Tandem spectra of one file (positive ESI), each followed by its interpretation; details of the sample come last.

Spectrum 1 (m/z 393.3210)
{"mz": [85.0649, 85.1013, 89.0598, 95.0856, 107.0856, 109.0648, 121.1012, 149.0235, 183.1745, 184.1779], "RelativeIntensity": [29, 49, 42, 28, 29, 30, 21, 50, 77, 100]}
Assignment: Likely formula C21H44O6 ([M+H]+, ion C21H45O6+). This scan alone may not settle the call. Retention 10.7 min.
Fragment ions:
85.0649 C5H9O+
85.1013 C6H13+
95.0856 C7H11+
107.0856 C8H11+
109.0648 C7H9O+
183.1745 C12H23O+

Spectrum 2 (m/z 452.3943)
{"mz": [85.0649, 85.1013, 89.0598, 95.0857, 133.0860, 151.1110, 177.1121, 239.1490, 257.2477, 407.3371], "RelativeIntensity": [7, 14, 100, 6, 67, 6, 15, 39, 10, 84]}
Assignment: Tentatively CCCCCCCCCCCCCCOCCOCCOCCOCCOCCO or a related isomer (C24H50O6, [M+NH4]+). Retention 11.0 min.
Chance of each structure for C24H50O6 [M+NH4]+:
CCCCCCCCCCCCCCOCCOCCOCCOCCOCCO (0.27)
none of these (0.73)
Fragment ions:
85.0649 C5H9O+
85.1013 C6H13+
95.0857 C7H11+
151.1110 C10H15O+
239.1490 C10H23O6+
407.3371 C22H47O6+

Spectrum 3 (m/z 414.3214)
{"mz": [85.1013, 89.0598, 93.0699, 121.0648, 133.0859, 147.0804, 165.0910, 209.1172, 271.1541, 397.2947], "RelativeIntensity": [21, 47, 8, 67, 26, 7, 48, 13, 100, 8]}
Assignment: Likely formula C23H40O5 ([M+NH4]+, ion C23H44NO5+). Retention 10.8 min.
Chance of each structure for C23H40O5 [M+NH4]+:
CCCCCCC(C)(C)c1ccc(OCCOCCOCCOCCO)cc1 (0.30)
none of these (0.70)
Fragment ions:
85.1013 C6H13+
93.0699 C7H9+
147.0804 C10H11O+
209.1172 C12H17O3+
271.1541 C14H23O5+
397.2947 C23H41O5+

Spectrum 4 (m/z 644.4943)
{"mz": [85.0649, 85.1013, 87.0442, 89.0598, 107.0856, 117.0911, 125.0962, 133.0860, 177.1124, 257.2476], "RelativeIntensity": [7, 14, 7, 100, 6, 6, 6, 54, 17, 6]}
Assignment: Tentatively CCCCCCCCCCCCOCCOCCOCCOCCOCCOCCOCCOCCOCCOCCO or a related isomer (C32H66O11, [M+NH4]+). This scan alone may not settle the call. Retention 10.9 min.
Chance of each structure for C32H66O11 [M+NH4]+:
CCCCCCCCCCCCOCCOCCOCCOCCOCCOCCOCCOCCOCCOCCO (0.58)
none of these (0.42)
Fragment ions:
85.0649 C5H9O+
85.1013 C6H13+
87.0442 C4H7O2+
89.0598 C4H9O2+
107.0856 C8H11+
117.0911 C6H13O2+
177.1124 C8H17O4+
257.2476 C16H33O2+

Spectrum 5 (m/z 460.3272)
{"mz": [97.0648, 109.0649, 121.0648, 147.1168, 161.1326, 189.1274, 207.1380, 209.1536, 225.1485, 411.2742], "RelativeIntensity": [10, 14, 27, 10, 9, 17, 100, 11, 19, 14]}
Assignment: Likely formula C24H42O7 ([M+NH4]+, ion C24H46NO7+). Retention 10.7 min.
Fragment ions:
97.0648 C6H9O+
109.0649 C7H9O+
147.1168 C11H15+
161.1326 C12H17+
189.1274 C13H17O+
207.1380 C13H19O2+
209.1536 C13H21O2+
225.1485 C13H21O3+
411.2742 C23H39O6+

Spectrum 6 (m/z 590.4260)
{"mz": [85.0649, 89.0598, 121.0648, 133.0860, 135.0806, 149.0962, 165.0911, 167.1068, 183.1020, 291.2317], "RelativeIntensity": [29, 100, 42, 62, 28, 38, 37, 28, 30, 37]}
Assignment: Tentatively CCCCCCCCCc1ccc(OCCOCCOCCOCCOCCOCCOCCOCCO)cc1 or a related isomer (C31H56O9, [M+NH4]+). Retention 10.8 min.
Chance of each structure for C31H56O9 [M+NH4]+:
CCCCCCCCCc1ccc(OCCOCCOCCOCCOCCOCCOCCOCCO)cc1 (0.09)
CCCCCCC(C)(C)c1ccc(OCCOCCOCCOCCOCCOCCOCCOCCO)cc1 (0.06)
CCCCCCCCCc1ccccc1OCCOCCOCCOCCOCCOCCOCCOCCO (0.03)
none of these (0.82)
Fragment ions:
85.0649 C5H9O+
291.2317 C19H31O2+

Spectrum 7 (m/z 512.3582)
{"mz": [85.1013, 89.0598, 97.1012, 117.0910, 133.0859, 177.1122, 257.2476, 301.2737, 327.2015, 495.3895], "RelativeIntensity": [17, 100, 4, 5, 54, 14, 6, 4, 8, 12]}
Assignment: Tentative composition C28H50NO7+. This scan alone may not settle the call. Retention 10.9 min.
Chance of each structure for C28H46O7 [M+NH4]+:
Pladienolide A, CCC(O)C(C)C1OC1CC(C)C=CC=C(C)C1OC(=O)CC(O)CCC(C)(O)C(O)C=CC1C (0.14)
CCC(O)C(C)C1OC1CC(C)C=CC=CC1OC(=O)C(C)C(O)CCC(C)(O)C(O)C=CC1C (0.08)
CCC(O)C(C)C1OC1CC(C)C=CC=C(C)C1OC(=O)CC(O)CCC(C)(O)CCC(=O)C1C (0.06)
none of these (0.72)
Fragment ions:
85.1013 C6H13+
97.1012 C7H13+
117.0910 C6H13O2+
257.2476 C16H33O2+

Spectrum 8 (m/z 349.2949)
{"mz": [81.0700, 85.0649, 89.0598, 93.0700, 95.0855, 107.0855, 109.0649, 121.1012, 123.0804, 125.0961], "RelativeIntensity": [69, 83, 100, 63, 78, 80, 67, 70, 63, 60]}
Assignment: Tentative composition C19H41O5+. Retention 10.8 min.
Fragment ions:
81.0700 C6H9+
85.0649 C5H9O+
93.0700 C7H9+
95.0855 C7H11+
107.0855 C8H11+
109.0649 C7H9O+

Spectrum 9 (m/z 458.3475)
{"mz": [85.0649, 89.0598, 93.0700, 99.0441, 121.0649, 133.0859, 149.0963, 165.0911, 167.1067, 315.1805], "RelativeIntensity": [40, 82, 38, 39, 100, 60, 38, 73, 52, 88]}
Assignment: Tentative composition C25H48NO6+. Retention 10.9 min.
Fragment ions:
85.0649 C5H9O+
93.0700 C7H9+
99.0441 C5H7O2+
315.1805 C16H27O6+

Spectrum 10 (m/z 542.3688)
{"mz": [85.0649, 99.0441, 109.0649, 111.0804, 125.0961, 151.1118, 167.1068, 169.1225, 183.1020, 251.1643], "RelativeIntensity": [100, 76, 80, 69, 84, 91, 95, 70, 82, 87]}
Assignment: Likely formula C29H48O8 ([M+NH4]+, ion C29H52NO8+). Retention 10.8 min.
Fragment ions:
85.0649 C5H9O+
99.0441 C5H7O2+
109.0649 C7H9O+
111.0804 C7H11O+
151.1118 C10H15O+
169.1225 C10H17O2+
251.1643 C15H23O3+

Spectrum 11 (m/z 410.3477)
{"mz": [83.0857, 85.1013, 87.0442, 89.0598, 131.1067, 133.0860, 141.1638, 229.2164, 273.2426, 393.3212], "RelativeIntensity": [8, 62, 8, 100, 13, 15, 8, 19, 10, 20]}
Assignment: Tentatively 2-[2-[2-[2-(2-undecoxyethoxy)ethoxy]ethoxy]ethoxy]ethanol, CCCCCCCCCCCOCCOCCOCCOCCOCCO or a related isomer (C21H44O6, [M+NH4]+). Retention 10.7 min.
Fragment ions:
83.0857 C6H11+
85.1013 C6H13+
87.0442 C4H7O2+
131.1067 C7H15O2+
141.1638 C10H21+
393.3212 C21H45O6+

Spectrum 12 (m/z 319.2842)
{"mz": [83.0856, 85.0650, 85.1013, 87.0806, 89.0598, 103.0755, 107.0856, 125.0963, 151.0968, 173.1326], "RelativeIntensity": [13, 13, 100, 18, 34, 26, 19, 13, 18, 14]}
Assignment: Tentatively Triethylene Glycol Monododecyl Ether, CCCCCCCCCCCCOCCOCCOCCO or a related isomer (C18H38O4, [M+H]+). Retention 11.0 min.
Fragment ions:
83.0856 C6H11+
85.0650 C5H9O+
85.1013 C6H13+
87.0806 C5H11O+
103.0755 C5H11O2+
107.0856 C8H11+
151.0968 C6H15O4+

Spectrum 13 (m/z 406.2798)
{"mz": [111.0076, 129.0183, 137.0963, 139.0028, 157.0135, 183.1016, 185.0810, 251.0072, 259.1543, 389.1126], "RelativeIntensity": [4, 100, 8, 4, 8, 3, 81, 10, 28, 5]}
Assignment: Tentatively CCCCCCOC(=O)C(O)(CC(=O)OCCCC)CC(=O)OCCCC or a related isomer (C20H36O7, [M+NH4]+). Retention 10.6 min.
Chance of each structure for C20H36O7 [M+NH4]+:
CCCCCCOC(=O)C(O)(CC(=O)OCCCC)CC(=O)OCCCC (0.25)
CCCCCCOC(=O)CC(O)(CC(=O)OCCCC)C(=O)OCCCC (in silico) (0.10)
none of these (0.65)
Fragment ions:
111.0076 C5H3O3+
129.0183 C5H5O4+
157.0135 C6H5O5+
185.0810 C9H13O4+
259.1543 C13H23O5+

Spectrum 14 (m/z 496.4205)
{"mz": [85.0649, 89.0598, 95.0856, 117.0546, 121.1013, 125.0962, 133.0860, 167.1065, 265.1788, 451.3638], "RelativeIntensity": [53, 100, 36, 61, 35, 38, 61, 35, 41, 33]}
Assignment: Tentatively 3,6,9,12,15,18-Hexaoxadotriacontan-1-ol, CCCCCCCCCCCCCCOCCOCCOCCOCCOCCOCCO or a related isomer (C26H54O7, [M+NH4]+). This scan alone may not settle the call. Retention 11.0 min.
Chance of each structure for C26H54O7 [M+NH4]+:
3,6,9,12,15,18-Hexaoxadotriacontan-1-ol, CCCCCCCCCCCCCCOCCOCCOCCOCCOCCOCCO (0.24)
none of these (0.76)
Fragment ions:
85.0649 C5H9O+
95.0856 C7H11+
117.0546 C5H9O3+
451.3638 C24H51O7+

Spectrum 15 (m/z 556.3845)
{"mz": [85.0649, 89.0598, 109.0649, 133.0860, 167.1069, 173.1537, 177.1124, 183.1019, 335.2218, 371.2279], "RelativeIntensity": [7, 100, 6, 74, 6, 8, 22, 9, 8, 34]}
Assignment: Likely formula C30H50O8 ([M+NH4]+, ion C30H54NO8+). This scan alone may not settle the call. Retention 10.7 min.
Fragment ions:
85.0649 C5H9O+
109.0649 C7H9O+
173.1537 C10H21O2+
335.2218 C20H31O4+

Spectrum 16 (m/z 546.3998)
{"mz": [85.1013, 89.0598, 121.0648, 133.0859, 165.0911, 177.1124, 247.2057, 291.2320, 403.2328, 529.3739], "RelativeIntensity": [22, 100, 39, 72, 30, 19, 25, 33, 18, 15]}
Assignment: Tentatively CCCCCCCCCc1ccc(OCCOCCOCCOCCOCCOCCOCCO)cc1 or a related isomer (C29H52O8, [M+NH4]+). Retention 10.8 min.
Chance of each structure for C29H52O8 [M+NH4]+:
CCCCCCCCCc1ccc(OCCOCCOCCOCCOCCOCCOCCO)cc1 (0.22)
CCCCCCC(C)(C)c1ccc(OCCOCCOCCOCCOCCOCCOCCO)cc1 (0.18)
none of these (0.60)
Fragment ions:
85.1013 C6H13+
247.2057 C17H27O+
291.2320 C19H31O2+
403.2328 C20H35O8+
529.3739 C29H53O8+

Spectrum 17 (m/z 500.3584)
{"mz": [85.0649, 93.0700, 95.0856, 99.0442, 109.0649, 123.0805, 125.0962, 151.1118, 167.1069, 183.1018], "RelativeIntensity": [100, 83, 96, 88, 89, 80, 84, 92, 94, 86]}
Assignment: Likely formula C27H46O7 ([M+NH4]+, ion C27H50NO7+). Retention 10.8 min.
Fragment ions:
85.0649 C5H9O+
93.0700 C7H9+
95.0856 C7H11+
99.0442 C5H7O2+
109.0649 C7H9O+
151.1118 C10H15O+

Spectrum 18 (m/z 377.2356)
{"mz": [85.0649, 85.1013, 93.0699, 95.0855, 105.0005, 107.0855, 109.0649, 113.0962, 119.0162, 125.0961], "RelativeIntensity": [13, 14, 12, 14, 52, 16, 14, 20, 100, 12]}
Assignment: Likely formula C19H36O5S ([M+H]+, ion C19H37O5S+). This scan alone may not settle the call. Retention 10.9 min.
Fragment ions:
85.0649 C5H9O+
85.1013 C6H13+
93.0699 C7H9+
95.0855 C7H11+
105.0005 C3H5O2S+
107.0855 C8H11+
109.0649 C7H9O+
113.0962 C7H13O+
119.0162 C4H7O2S+

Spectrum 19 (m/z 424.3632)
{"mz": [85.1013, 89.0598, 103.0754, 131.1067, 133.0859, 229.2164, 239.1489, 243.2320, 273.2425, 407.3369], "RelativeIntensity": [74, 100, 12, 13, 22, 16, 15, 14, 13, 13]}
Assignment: [M+NH4]+ of C22H46O6; probably Laureth-5, CCCCCCCCCCCCOCCOCCOCCOCCOCCO or a near isomer. Retention 10.9 min.
Fragment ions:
85.1013 C6H13+
103.0754 C5H11O2+
131.1067 C7H15O2+
229.2164 C14H29O2+
239.1489 C10H23O6+
407.3369 C22H47O6+

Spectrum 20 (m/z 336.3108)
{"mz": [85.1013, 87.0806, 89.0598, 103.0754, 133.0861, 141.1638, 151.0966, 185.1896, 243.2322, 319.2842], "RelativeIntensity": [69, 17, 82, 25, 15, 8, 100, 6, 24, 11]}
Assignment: Tentatively Triethylene Glycol Monododecyl Ether, CCCCCCCCCCCCOCCOCCOCCO or a related isomer (C18H38O4, [M+NH4]+). Retention 11.0 min.
Fragment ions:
85.1013 C6H13+
87.0806 C5H11O+
103.0754 C5H11O2+
141.1638 C10H21+
151.0966 C6H15O4+
243.2322 C15H31O2+
319.2842 C18H39O4+

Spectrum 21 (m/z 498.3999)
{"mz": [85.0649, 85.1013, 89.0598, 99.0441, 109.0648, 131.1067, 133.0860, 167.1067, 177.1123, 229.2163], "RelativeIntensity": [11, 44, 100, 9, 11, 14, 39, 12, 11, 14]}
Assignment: Tentatively CCCCCCCCCCCOCCOCCOCCOCCOCCOCCOCCO or a related isomer (C25H52O8, [M+NH4]+). Retention 10.6 min.
Fragment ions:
85.0649 C5H9O+
85.1013 C6H13+
89.0598 C4H9O2+
99.0441 C5H7O2+
109.0648 C7H9O+
131.1067 C7H15O2+
177.1123 C8H17O4+
229.2163 C14H29O2+

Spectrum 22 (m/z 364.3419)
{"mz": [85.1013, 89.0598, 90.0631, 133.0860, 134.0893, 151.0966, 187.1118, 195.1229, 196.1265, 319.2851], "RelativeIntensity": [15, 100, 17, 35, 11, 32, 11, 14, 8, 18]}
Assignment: Tentatively 2-[2-(2-tetradecoxyethoxy)ethoxy]ethanol, CCCCCCCCCCCCCCOCCOCCOCCO or a related isomer (C20H42O4, [M+NH4]+). Retention 11.0 min.
Chance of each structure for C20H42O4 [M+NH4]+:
2-[2-(2-tetradecoxyethoxy)ethoxy]ethanol, CCCCCCCCCCCCCCOCCOCCOCCO (0.51)
none of these (0.49)
Fragment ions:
85.1013 C6H13+
151.0966 C6H15O4+
319.2851 C18H39O4+

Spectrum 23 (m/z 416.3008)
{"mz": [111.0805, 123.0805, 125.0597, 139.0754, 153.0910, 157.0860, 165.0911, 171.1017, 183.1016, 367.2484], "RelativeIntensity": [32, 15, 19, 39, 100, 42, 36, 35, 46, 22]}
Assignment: Likely formula C22H38O6 ([M+NH4]+, ion C22H42NO6+). Retention 10.7 min.
Fragment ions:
111.0805 C7H11O+
157.0860 C8H13O3+
171.1017 C9H15O3+
367.2484 C21H35O5+

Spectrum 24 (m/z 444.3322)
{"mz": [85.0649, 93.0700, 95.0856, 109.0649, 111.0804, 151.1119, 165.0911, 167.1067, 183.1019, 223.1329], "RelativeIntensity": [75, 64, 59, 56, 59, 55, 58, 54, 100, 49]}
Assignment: Tentative composition C24H46NO6+. Retention 10.8 min.
Fragment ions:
85.0649 C5H9O+
93.0700 C7H9+
95.0856 C7H11+
109.0649 C7H9O+
111.0804 C7H11O+
151.1119 C10H15O+
223.1329 C13H19O3+

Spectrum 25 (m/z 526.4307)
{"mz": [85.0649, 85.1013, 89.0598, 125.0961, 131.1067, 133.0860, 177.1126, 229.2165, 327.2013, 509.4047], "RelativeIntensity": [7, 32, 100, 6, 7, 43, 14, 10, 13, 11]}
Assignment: Likely formula C27H56O8 ([M+NH4]+, ion C27H60NO8+). This scan alone may not settle the call. Retention 11.0 min.
Chance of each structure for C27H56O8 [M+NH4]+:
CCCCCCCCCCOCCOCCOCCOCCOCCOCCOCCOC(C)C (0.10)
none of these (0.90)
Fragment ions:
85.0649 C5H9O+
85.1013 C6H13+
131.1067 C7H15O2+
229.2165 C14H29O2+
327.2013 C14H31O8+
509.4047 C27H57O8+

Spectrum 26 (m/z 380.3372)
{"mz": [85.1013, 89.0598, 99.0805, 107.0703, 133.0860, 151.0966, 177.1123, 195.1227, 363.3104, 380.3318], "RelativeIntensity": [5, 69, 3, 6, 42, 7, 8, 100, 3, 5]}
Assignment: Tentatively 3,6,9,12-Tetraoxatetracosan-1-ol, CCCCCCCCCCCCOCCOCCOCCOCCO or a related isomer (C20H42O5, [M+NH4]+). Retention 10.7 min.
Chance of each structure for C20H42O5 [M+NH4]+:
3,6,9,12-Tetraoxatetracosan-1-ol, CCCCCCCCCCCCOCCOCCOCCOCCO (0.69)
2-[2-[2-(2-dodecan-2-yloxyethoxy)ethoxy]ethoxy]ethanol, CCCCCCCCCCC(C)OCCOCCOCCOCCO (0.09)
2-[2-[2-(2-dodecan-3-yloxyethoxy)ethoxy]ethoxy]ethanol, CCCCCCCCCC(CC)OCCOCCOCCOCCO (0.06)
none of these (0.16)
Fragment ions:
85.1013 C6H13+
107.0703 C4H11O3+
151.0966 C6H15O4+
195.1227 C8H19O5+

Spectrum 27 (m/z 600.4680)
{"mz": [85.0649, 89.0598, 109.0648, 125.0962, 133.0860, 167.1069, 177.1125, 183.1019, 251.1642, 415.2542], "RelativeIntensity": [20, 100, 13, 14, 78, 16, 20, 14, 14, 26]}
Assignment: [M+NH4]+ of C30H62O10; probably Polidocanol, CCCCCCCCCCCCOCCOCCOCCOCCOCCOCCOCCOCCOCCO or a near isomer. Retention 10.9 min.
Chance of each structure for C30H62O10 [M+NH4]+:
Polidocanol, CCCCCCCCCCCCOCCOCCOCCOCCOCCOCCOCCOCCOCCO (0.78)
none of these (0.22)
Fragment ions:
85.0649 C5H9O+
89.0598 C4H9O2+
109.0648 C7H9O+
177.1125 C8H17O4+
251.1642 C15H23O3+
415.2542 C18H39O10+

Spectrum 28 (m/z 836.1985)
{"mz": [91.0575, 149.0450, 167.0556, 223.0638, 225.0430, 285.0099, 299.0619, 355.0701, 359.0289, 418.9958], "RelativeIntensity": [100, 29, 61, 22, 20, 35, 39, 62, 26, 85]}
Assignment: Reads as siloxane background ion. Retention 10.9 min.

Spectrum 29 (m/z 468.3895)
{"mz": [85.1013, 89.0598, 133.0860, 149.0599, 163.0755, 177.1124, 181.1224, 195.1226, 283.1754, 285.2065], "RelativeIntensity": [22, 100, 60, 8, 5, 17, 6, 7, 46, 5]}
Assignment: Likely formula C24H50O7 ([M+NH4]+, ion C24H54NO7+). Retention 10.9 min.
Chance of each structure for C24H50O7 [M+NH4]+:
Hexaethylene glycol monododecyl ether, CCCCCCCCCCCCOCCOCCOCCOCCOCCOCCO (0.38)
CCCCCCCCCCC(C)OCCOCCOCCOCCOCCOCCO (in silico) (0.05)
none of these (0.57)
Fragment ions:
85.1013 C6H13+
149.0599 C9H9O2+
163.0755 C10H11O2+
181.1224 C11H17O2+
195.1226 C8H19O5+
283.1754 C12H27O7+

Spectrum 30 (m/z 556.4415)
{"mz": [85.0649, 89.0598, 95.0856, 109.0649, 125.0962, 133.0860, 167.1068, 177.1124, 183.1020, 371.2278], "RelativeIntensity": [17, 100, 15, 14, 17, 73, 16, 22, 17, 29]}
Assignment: Likely formula C28H58O9 ([M+NH4]+, ion C28H62NO9+). Retention 10.9 min.
Chance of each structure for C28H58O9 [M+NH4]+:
Octaethylene glycol monododecyl ether, CCCCCCCCCCCCOCCOCCOCCOCCOCCOCCOCCOCCO (0.50)
none of these (0.50)
Fragment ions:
85.0649 C5H9O+
89.0598 C4H9O2+
95.0856 C7H11+
109.0649 C7H9O+
177.1124 C8H17O4+
371.2278 C16H35O9+

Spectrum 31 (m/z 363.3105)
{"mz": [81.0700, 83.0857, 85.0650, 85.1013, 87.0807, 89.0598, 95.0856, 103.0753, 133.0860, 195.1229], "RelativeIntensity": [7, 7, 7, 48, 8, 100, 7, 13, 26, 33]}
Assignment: Tentatively 3,6,9,12-Tetraoxatetracosan-1-ol, CCCCCCCCCCCCOCCOCCOCCOCCO or a related isomer (C20H42O5, [M+H]+). Retention 10.9 min.
Chance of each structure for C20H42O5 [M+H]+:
3,6,9,12-Tetraoxatetracosan-1-ol, CCCCCCCCCCCCOCCOCCOCCOCCO (0.29)
2-[2-[2-[2-(3-methylundecoxy)ethoxy]ethoxy]ethoxy]ethanol, CCCCCCCCC(C)CCOCCOCCOCCOCCO (0.03)
none of these (0.68)
Fragment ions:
81.0700 C6H9+
83.0857 C6H11+
85.0650 C5H9O+
85.1013 C6H13+
87.0807 C5H11O+
95.0856 C7H11+
103.0753 C5H11O2+
195.1229 C8H19O5+

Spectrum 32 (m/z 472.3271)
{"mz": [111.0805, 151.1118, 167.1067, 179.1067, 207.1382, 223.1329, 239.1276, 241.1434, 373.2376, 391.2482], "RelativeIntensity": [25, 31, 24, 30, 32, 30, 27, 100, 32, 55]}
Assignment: Likely formula C25H42O7 ([M+NH4]+, ion C25H46NO7+). Retention 10.7 min.
Fragment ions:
111.0805 C7H11O+
151.1118 C10H15O+
179.1067 C11H15O2+
207.1382 C13H19O2+
223.1329 C13H19O3+
239.1276 C13H19O4+
241.1434 C13H21O4+
373.2376 C23H33O4+
391.2482 C23H35O5+

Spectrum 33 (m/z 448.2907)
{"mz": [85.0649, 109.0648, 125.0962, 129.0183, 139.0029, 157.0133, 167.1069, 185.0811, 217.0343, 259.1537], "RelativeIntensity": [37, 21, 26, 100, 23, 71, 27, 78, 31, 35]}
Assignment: Tentative composition C22H42NO8+. Retention 10.9 min.
Fragment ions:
85.0649 C5H9O+
109.0648 C7H9O+
129.0183 C5H5O4+
157.0133 C6H5O5+
185.0811 C9H13O4+
217.0343 C8H9O7+
259.1537 C13H23O5+

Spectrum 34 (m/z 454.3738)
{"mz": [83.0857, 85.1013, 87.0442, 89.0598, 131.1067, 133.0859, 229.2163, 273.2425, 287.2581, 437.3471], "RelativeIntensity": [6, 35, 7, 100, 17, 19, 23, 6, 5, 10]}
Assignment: Tentatively CCCCCCCCCCCOCCOCCOCCOCCOCCOCCO or a related isomer (C23H48O7, [M+NH4]+). Retention 10.6 min.
Fragment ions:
83.0857 C6H11+
85.1013 C6H13+
87.0442 C4H7O2+
89.0598 C4H9O2+
131.1067 C7H15O2+
229.2163 C14H29O2+
437.3471 C23H49O7+

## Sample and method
Source given for the study: environmental samples
Mass spectrometer: Q Exactive
Study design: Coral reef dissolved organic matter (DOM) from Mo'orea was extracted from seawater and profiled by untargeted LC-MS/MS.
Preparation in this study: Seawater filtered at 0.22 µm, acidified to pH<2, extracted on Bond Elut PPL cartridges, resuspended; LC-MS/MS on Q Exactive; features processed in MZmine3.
Material: seawater DOM (PPL extract)
Method: Q Exactive LC-MS/MS, PPL extract
Setting: coral reef, Mo'orea
Data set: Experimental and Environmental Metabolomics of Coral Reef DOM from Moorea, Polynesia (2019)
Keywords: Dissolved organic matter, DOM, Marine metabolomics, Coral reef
